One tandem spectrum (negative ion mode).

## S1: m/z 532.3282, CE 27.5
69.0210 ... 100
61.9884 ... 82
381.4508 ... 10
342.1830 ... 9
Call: Ion formula probably C30H46NO7-.

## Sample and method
Source given for the study: Schisandra chinensis
Mass spectrometer: Q Exactive
Project: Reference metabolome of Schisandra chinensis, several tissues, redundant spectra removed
